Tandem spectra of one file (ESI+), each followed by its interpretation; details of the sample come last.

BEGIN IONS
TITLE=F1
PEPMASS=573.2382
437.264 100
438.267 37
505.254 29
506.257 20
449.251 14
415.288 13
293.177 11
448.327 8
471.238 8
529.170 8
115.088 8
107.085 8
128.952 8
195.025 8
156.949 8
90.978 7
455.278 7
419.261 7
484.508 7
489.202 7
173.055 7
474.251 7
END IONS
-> Low-mass fragments fit 173.055 C6H9N2O4+, 107.085 C8H11+. No formula scored well. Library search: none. Eluted at 6.0 min.

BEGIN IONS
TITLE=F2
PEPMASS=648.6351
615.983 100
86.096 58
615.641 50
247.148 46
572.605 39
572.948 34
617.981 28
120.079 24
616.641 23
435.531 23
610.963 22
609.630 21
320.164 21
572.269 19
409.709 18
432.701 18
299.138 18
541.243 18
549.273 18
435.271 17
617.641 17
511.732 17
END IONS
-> Low-mass fragments fit 86.096 C5H12N+. Commonly read as 86.096 (leucine or isoleucine immonium), though other structures fit. No formula scored well. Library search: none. Eluted at 2.8 min.

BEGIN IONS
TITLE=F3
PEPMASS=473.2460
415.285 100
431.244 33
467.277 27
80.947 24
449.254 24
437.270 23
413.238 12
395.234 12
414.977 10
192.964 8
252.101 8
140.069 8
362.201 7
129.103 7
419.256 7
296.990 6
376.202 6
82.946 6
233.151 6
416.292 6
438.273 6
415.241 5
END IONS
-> Precursor loses HCl to 437.270. Low-mass fragments fit 129.103 C6H13N2O+. No formula scored well. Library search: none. Eluted at 6.0 min.

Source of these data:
Instrument: maXis
Run details: time: 72 h anaerobic incubation; extract: methanol; strain: Bacteroides sp. 1_1_6; run type: medium control; medium: fecal culture medium with bile salts; method: polar C18 reverse phase, positive ESI, maXis Q-ToF
Title: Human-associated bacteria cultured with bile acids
